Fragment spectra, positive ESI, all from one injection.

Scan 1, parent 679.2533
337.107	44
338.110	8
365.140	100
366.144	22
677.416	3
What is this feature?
Formula candidates: C40H39O10+ (90% of fragment height). tR 9.6 min.

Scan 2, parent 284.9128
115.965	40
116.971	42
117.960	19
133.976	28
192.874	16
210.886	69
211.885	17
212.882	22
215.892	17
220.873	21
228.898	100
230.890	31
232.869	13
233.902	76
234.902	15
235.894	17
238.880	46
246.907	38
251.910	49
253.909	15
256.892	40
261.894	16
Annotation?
Likely inorganic or metal-containing ion. tR 10.2 min.

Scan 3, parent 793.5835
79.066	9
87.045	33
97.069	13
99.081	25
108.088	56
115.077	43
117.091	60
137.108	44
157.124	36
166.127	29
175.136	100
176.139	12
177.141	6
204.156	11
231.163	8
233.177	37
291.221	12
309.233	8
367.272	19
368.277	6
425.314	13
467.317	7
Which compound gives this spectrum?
Low-mass fragments fit 137.108 C8H13N2+, 115.077 C6H11O2+, 87.045 C4H7O2+. tR 9.8 min.

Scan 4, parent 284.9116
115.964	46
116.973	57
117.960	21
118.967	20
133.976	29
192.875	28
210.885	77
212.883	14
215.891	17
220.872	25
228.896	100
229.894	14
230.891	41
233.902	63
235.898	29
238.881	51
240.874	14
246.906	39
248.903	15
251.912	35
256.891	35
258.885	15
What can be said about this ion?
Likely inorganic or metal-containing ion. tR 11.3 min.

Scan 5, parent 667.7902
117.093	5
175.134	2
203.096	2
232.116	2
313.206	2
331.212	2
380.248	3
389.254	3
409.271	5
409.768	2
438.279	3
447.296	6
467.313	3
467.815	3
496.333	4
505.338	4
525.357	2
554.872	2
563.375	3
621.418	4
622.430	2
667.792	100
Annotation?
Low-mass fragments fit 117.093 C6H13O2+. tR 11.1 min.

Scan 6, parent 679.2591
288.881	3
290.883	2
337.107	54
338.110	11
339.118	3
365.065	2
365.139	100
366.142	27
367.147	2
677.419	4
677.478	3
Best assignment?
Formula candidates: C33H43O15+ (82% of fragment height). tR 10.2 min.

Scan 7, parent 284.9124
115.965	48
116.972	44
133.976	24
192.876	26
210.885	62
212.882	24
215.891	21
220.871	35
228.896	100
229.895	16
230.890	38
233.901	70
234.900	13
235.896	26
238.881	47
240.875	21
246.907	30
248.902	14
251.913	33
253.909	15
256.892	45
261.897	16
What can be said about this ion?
Likely inorganic or metal-containing ion. tR 10.8 min.

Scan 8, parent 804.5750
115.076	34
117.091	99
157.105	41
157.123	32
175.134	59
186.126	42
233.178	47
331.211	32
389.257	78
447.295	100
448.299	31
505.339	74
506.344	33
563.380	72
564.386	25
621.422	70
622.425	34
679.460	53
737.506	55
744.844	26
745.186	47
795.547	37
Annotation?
No confident match or formula. tR 9.8 min.

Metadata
Species: Homo sapiens
MS platform: maXis
Preparation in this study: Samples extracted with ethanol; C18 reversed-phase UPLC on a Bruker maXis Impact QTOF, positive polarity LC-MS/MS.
Material: skin swab
Clinical group: healthy late preterm infant
Method: C18 RP-UPLC maXis Impact positive mode
Keywords: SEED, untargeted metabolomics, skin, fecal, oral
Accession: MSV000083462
